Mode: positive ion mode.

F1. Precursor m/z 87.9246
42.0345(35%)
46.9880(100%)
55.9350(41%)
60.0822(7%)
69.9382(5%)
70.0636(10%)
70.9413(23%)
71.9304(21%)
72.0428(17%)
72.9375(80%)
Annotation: Likely inorganic or metal-containing ion.

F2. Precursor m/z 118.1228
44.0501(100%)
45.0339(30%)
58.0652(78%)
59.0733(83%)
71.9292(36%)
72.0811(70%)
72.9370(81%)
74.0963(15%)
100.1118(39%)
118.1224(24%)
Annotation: Likely N,N-Diethylethanolamine, CCN(CC)CCO (C6H15NO, [M+H]+). Likely class: Organonitrogen compounds.
Ranked candidates for C6H15NO [M+H]+: N,N-Diethylethanolamine, CCN(CC)CCO 0.84 | none of these 0.16
Assigned peaks: m/z 44.0501 C2H6N+ | m/z 45.0339 C2H5O+ | m/z 58.0652 C3H8N+ | m/z 72.0811 C4H10N+ | m/z 74.0963 C4H12N+ | m/z 100.1118 C6H14N+ | m/z 118.1224 C6H16NO+ (precursor)

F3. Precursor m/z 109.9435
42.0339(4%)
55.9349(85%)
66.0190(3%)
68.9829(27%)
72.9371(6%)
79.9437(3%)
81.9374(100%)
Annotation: Likely inorganic or metal-containing ion.

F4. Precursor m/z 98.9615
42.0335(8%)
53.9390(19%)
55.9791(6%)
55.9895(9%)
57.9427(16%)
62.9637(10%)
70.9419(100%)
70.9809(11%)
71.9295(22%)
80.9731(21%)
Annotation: Likely inorganic or metal-containing ion.

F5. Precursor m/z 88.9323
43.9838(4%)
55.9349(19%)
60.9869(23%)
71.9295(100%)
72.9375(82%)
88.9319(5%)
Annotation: Likely inorganic or metal-containing ion.

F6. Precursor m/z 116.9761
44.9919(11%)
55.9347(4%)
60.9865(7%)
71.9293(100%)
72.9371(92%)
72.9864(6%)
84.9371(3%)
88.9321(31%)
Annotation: Likely inorganic or metal-containing ion.

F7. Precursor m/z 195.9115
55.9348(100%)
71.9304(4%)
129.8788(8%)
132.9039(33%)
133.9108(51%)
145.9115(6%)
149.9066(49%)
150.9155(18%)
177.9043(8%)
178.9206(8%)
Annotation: Likely inorganic or metal-containing ion.

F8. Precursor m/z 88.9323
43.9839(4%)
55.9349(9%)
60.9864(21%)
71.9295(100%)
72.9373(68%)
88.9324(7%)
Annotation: Likely inorganic or metal-containing ion.

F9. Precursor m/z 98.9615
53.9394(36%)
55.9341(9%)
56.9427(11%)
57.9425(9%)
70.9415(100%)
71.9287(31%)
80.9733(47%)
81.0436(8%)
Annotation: Likely inorganic or metal-containing ion.

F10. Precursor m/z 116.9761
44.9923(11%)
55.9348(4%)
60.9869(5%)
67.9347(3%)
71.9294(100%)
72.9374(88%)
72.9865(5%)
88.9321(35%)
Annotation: Likely inorganic or metal-containing ion.

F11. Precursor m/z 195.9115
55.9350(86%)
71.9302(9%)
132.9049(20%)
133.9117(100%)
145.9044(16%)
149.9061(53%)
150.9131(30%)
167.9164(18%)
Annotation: Likely inorganic or metal-containing ion.

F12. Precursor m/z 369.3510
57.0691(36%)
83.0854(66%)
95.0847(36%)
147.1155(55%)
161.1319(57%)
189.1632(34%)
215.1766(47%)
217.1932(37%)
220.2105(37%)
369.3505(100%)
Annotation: Likely Cholesterol, CC(C)CCCC(C)C1CCC2C3CC=C4CC(O)CCC4(C)C3CCC12C or a close isomer (C27H46O, [M+H-H2O]+). Likely class: Steroids and steroid derivatives.
Ranked candidates: Cholesterol, CC(C)CCCC(C)C1CCC2C3CC=C4CC(O)CCC4(C)C3CCC12C as [M+H-H2O]+ 0.20 | CC(CCC(C)(C)C)C1CCC2C3CC=C4CC(O)CCC4(C)C3CCC12C as [M+H-H2O]+ 0.07 | CCC(C)(C)CC(C)C1CCC2C3CC=C4CC(O)CCC4(C)C3CCC12C as [M+H-H2O]+ 0.05 | Cholesta-3,5-diene, CC(C)CCCC(C)C1CCC2C3CC=C4C=CCCC4(C)C3CCC12C as [M+H]+ 0.05 | none of these 0.63
Assigned peaks: m/z 57.0691 C4H9+ | m/z 83.0854 C6H11+ | m/z 95.0847 C7H11+ | m/z 147.1155 C11H15+ | m/z 161.1319 C12H17+ | m/z 189.1632 C14H21+ | m/z 217.1932 C16H25+ | m/z 369.3505 C27H45+ (precursor)

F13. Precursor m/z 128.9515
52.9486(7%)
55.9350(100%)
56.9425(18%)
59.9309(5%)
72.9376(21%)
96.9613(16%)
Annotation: Likely inorganic or metal-containing ion.

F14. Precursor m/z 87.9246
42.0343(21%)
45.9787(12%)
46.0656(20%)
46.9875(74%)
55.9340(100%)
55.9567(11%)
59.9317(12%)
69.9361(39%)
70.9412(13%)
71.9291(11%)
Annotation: Likely inorganic or metal-containing ion.

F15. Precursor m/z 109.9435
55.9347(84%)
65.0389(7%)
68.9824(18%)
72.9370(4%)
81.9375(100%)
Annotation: Likely inorganic or metal-containing ion.

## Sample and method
Organism: Homo sapiens
MS platform: 6545 Q-TOF LC/MS
Data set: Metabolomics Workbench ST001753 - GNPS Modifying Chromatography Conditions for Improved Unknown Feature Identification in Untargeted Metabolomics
